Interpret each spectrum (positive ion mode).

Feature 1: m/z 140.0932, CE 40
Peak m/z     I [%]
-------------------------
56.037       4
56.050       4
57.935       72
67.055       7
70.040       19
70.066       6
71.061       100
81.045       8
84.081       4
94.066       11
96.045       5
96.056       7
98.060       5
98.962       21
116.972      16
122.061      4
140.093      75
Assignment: Likely formula C5H9N5 ([M+H]+, ion C5H10N5+). The spectrum may be mixed. Elutes at 13.4 min.

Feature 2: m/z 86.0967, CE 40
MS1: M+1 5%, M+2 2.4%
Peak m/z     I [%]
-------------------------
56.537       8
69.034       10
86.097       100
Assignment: Composition C5H12N+; not identified further. A better scan would help confirm this. Elutes at 13.5 min.

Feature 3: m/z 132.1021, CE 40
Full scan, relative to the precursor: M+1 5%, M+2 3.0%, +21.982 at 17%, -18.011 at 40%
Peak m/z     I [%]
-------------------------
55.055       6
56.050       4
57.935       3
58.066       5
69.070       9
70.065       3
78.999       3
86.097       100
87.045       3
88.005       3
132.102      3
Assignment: [M+H]+ of C6H13NO2; a weak lead is Isoleucine, CCC(C)C(N)C(=O)O or something close to it. Class: Carboxylic acids and derivatives. (p = 0.52). Elutes at 13.6 min.
Ranked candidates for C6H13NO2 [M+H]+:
  Isoleucine, CCC(C)C(N)C(=O)O, p=26%
  Leucine, CC(C)CC(N)C(=O)O, p=9%
  Norleucine, CCCCC(N)C(=O)O, p=3%
  not listed, p=62%
Peaks:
  55.055: C4H7+ loss of C2H7NO2
  56.050: C3H6N+ loss of C3H8O2
  58.066: C3H8N+ loss of C3H6O2
  69.070: C5H9+ loss of CH5NO2
  86.097: C5H12N+ loss of CH2O2
  132.102: C6H14NO2+ (precursor)

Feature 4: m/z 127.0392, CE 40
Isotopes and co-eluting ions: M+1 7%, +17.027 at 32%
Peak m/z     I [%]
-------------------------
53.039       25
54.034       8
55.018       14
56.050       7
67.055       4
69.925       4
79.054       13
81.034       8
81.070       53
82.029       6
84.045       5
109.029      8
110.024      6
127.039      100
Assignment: Composition C6H7O3+; not identified further. Elutes at 13.7 min.

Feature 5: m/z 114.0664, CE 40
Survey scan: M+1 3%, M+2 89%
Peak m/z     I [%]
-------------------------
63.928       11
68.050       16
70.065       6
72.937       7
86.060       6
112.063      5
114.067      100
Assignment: Likely formula C4H7N3O ([M+H]+, ion C4H8N3O+). Elutes at 13.7 min.

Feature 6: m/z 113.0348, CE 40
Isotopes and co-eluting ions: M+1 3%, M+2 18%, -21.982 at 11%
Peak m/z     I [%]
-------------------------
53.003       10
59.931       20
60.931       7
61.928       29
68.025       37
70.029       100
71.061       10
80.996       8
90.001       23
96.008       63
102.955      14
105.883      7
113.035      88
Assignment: [M+H]+ of C4H4N2O2; best candidate, uncertain: Uracil, O=c1cc[nH]c(=O)[nH]1. (p = 0.52). Elutes at 13.7 min.
Ranked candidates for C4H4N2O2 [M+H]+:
  Uracil, O=c1cc[nH]c(=O)[nH]1, p=52%
  4-iminooxazin-3-one, N=c1cco[nH]c1=O, p=6%
  not listed, p=42%
Peaks:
  53.003: C3HO+ loss of CH4N2O
  70.029: C3H4NO+ loss of HNCO
  96.008: C4H2NO2+ loss of NH3
  113.035: C4H5N2O2+ (precursor)

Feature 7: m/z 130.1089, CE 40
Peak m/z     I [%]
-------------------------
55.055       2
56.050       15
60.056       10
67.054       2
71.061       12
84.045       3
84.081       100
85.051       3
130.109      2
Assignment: Likely formula C4H11N5 ([M+H]+, ion C4H12N5+). Some main peaks are unassigned, so the spectrum may be mixed. The spectrum may be mixed. Elutes at 13.9 min.

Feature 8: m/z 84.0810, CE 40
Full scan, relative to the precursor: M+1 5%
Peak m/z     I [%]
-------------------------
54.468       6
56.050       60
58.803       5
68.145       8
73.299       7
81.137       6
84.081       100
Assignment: Composition C5H10N+; not identified further. A better scan would help confirm this. (p = 0.98). Elutes at 13.9 min.
Ranked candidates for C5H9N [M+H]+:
  Pentanenitrile, CCCCC#N, p=14%
  2-Methylbutyronitrile, CCC(C)C#N, p=6%
  not listed, p=80%
Peaks:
  56.050: C3H6N+ loss of C2H4
  84.081: C5H10N+ (precursor)

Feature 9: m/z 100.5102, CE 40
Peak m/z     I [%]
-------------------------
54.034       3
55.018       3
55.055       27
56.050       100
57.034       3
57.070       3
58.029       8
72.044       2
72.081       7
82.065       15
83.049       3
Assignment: Unknown. The spectrum may be mixed. Elutes at 14.0 min.

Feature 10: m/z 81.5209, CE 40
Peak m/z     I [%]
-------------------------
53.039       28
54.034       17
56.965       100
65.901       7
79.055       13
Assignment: No annotation. Elutes at 14.2 min.

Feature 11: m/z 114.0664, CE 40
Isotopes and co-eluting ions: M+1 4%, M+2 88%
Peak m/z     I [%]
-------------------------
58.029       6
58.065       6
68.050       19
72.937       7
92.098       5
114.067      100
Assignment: Likely formula C4H7N3O ([M+H]+, ion C4H8N3O+). Elutes at 14.4 min.

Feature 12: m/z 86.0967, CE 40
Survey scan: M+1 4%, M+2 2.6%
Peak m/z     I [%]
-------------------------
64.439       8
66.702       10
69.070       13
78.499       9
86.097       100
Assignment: Composition C5H12N+; not identified further. A better scan would help confirm this. Elutes at 14.4 min.

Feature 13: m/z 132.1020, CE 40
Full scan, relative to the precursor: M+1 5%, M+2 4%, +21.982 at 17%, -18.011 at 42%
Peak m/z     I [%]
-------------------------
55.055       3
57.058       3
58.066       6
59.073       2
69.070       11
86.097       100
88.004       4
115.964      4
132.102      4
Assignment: [M+H]+ of C6H13NO2; a weak lead is Isoleucine, CCC(C)C(N)C(=O)O or something close to it. Class: Carboxylic acids and derivatives. (p = 0.52). Elutes at 14.4 min.
Ranked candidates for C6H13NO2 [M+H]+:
  Isoleucine, CCC(C)C(N)C(=O)O, p=26%
  Leucine, CC(C)CC(N)C(=O)O, p=9%
  Norleucine, CCCCC(N)C(=O)O, p=3%
  not listed, p=62%
Peaks:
  58.066: C3H8N+ loss of C3H6O2
  69.070: C5H9+ loss of CH5NO2
  86.097: C5H12N+ loss of CH2O2
  132.102: C6H14NO2+ (precursor)

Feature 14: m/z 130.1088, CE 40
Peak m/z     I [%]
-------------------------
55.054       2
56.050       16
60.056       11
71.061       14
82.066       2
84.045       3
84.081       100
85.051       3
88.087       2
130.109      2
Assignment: Likely formula C4H11N5 ([M+H]+, ion C4H12N5+). Some main peaks are unassigned, so the spectrum may be mixed. The spectrum may be mixed. Elutes at 14.4 min.

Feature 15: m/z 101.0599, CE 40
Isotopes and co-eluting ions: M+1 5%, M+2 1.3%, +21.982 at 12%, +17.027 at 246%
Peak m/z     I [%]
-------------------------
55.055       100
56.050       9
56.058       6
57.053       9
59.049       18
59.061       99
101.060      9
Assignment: Composition C5H9O2+; not identified further. A better scan would help confirm this. (p = 0.98). Elutes at 14.5 min.
Peaks:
  55.055: C4H7+ loss of CH2O2
  59.049: C3H7O+ loss of C2H2O
  101.060: C5H9O2+ (precursor)

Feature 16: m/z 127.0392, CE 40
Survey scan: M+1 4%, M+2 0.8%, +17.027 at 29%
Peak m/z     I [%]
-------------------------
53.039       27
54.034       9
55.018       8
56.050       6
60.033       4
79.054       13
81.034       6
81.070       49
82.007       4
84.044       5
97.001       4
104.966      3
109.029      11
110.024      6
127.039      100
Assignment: Composition C6H7O3+; not identified further. Elutes at 14.6 min.

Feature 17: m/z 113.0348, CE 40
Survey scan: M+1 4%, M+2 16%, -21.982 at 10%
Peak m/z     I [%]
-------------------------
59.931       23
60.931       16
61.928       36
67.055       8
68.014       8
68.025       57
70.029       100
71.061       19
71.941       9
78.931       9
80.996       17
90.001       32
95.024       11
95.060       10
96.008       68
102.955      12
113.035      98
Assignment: [M+H]+ of C4H4N2O2; best candidate, uncertain: Uracil, O=c1cc[nH]c(=O)[nH]1. Elutes at 14.6 min.

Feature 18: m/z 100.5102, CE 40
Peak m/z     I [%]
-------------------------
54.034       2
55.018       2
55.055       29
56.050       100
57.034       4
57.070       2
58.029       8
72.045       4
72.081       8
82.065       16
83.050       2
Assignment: No annotation. The spectrum may be mixed. Elutes at 14.6 min.

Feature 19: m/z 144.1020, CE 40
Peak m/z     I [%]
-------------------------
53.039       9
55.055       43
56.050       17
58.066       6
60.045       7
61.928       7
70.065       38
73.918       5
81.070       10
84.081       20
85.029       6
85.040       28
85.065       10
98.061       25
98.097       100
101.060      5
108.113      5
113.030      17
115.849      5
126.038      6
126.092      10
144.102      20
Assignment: Best ion formula, uncertain: C7H14NO2+. The call may need more than this one scan. (p = 0.84) The spectrum may be mixed. Elutes at 14.7 min.
Peaks:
  53.039: C4H5+ loss of C3H9NO2
  55.055: C4H7+ loss of C3H7NO2
  56.050: C3H6N+ loss of C4H8O2
  58.066: C3H8N+ loss of C4H6O2
  60.045: C2H6NO+ loss of C5H8O
  70.065: C4H8N+ loss of C3H6O2
  81.070: C6H9+ loss of CH5NO2
  84.081: C5H10N+ loss of C2H4O2
  85.029: C4H5O2+ loss of C3H9N
  85.065: C5H9O+ loss of C2H5NO
  98.061: C5H8NO+ loss of C2H6O
  98.097: C6H12N+ loss of CH2O2
  101.060: C5H9O2+ loss of C2H5N
  126.092: C7H12NO+ loss of H2O
  144.102: C7H14NO2+ (precursor)

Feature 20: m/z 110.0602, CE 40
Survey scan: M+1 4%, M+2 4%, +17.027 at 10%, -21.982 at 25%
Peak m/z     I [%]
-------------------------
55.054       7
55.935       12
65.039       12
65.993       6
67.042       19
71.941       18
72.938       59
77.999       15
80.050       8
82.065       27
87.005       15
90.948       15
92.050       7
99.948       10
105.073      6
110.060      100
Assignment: Best ion formula, uncertain: C6H8NO+. Elutes at 14.7 min.

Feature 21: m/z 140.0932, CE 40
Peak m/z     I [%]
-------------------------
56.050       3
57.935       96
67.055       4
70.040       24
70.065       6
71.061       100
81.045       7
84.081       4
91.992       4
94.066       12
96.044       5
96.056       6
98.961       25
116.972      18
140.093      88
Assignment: Likely formula C5H9N5 ([M+H]+, ion C5H10N5+). The spectrum may be mixed. Elutes at 14.8 min.

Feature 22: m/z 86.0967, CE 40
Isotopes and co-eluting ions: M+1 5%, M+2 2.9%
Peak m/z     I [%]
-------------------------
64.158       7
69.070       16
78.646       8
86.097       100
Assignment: Composition C5H12N+; not identified further. A better scan would help confirm this. (p = 0.98). Elutes at 15.0 min.
Peaks:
  69.070: C5H9+ loss of NH3
  86.097: C5H12N+ (precursor)

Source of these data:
Organism: Homo sapiens
Mass spectrometer: Thermo Fusion Tribrid Orbitrap
Study design: Untargeted metabolomics of human feces was used to find candidate activators of the aryl hydrocarbon receptor produced by gut microbiota. Feces came from people at risk for cardiovascular disease in a crossover feeding trial with defined diets.
Extract: 80% methanol with 0.1% formic acid
Material: feces
Run details: chromatography: Reversed phase; BEH C18 column (2.1 × 100 mm, 1.7 µm particle size; ); treatment: defined diet
Title: Global profiling for human feces
Accession: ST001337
